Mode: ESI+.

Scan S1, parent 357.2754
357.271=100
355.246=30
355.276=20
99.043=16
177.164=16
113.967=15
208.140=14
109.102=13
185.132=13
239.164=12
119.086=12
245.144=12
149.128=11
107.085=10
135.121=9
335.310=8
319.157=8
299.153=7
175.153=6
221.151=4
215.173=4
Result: By mass alone: 149.128 C6H17N2O2+, 109.102 C8H13+, 107.085 C8H11+. It comes off at 11.6 min.

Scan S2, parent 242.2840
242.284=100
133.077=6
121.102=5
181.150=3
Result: Ion formula C16H36N+; adduct and structure open. It comes off at 11.9 min.

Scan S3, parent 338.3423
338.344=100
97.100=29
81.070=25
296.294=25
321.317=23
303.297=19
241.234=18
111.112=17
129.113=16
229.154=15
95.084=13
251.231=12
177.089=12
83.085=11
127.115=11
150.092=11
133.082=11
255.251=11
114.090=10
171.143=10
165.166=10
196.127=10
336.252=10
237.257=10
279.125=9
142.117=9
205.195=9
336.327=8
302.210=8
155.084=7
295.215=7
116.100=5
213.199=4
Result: By mass alone: 129.113 C5H13N4+, 83.085 C6H11+, 81.070 C6H9+. It comes off at 11.9 min.

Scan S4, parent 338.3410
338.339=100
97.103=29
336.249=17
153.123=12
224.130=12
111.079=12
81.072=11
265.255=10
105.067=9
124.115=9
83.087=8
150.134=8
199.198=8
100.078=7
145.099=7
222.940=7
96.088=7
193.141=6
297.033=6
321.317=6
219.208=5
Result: Ion formula C22H44NO+; adduct and structure open. A better scan would help confirm this. It comes off at 11.9 min.

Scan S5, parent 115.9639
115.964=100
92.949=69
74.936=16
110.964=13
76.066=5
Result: Likely inorganic or metal-containing ion. It comes off at 12.7 min.

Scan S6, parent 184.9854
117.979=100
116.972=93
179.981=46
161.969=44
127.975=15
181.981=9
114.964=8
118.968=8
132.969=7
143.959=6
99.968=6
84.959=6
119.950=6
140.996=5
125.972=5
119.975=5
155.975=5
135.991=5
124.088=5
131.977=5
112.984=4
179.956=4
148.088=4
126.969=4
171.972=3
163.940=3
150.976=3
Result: Likely inorganic or metal-containing ion. It comes off at 12.7 min.

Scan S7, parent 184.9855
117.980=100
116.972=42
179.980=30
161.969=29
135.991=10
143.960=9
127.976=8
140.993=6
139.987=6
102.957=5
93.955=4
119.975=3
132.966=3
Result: Likely inorganic or metal-containing ion. It comes off at 12.7 min.

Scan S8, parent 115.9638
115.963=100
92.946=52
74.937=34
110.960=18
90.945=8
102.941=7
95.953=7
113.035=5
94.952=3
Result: Likely inorganic or metal-containing ion. It comes off at 12.8 min.

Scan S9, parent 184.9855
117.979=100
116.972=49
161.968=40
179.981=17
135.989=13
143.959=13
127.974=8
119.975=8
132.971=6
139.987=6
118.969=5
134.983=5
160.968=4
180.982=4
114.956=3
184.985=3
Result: Likely inorganic or metal-containing ion. It comes off at 12.8 min.

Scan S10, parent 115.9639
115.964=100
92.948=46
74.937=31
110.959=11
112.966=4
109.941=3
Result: Likely inorganic or metal-containing ion. It comes off at 12.8 min.

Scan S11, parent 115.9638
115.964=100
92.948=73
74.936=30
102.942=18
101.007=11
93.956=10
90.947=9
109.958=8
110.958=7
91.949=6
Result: Likely inorganic or metal-containing ion. It comes off at 12.8 min.

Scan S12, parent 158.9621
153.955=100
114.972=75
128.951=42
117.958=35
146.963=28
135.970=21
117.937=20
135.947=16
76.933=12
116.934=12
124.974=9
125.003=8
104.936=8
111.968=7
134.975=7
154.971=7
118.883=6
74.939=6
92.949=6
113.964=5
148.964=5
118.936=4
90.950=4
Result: Likely inorganic or metal-containing ion. It comes off at 12.8 min.

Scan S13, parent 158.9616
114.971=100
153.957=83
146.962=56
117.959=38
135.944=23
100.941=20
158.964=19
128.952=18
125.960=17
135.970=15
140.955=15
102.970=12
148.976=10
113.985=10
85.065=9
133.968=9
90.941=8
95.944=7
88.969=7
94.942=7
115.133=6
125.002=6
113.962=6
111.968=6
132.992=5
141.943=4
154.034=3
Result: Likely inorganic or metal-containing ion. It comes off at 12.8 min.

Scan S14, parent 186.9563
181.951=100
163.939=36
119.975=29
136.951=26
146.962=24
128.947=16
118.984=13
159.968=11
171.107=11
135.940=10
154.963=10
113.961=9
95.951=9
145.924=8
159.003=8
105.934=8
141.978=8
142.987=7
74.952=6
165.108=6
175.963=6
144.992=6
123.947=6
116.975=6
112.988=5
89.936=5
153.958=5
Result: Likely inorganic or metal-containing ion. It comes off at 12.8 min.

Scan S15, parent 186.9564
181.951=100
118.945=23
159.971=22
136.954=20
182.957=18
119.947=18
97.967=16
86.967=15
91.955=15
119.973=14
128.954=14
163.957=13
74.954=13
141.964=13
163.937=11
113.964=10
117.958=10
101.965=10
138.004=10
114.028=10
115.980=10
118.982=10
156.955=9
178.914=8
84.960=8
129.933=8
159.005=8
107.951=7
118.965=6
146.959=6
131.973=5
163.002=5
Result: Likely inorganic or metal-containing ion. It comes off at 12.9 min.

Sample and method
Organism: Homo sapiens
MS platform: maXis
Method: RP C18 LC-MS/MS positive, maXis qTOF
Extract: 90% ethanol
Material: feces (swab extract)
Study: AMG 500 antibiotics 09222016
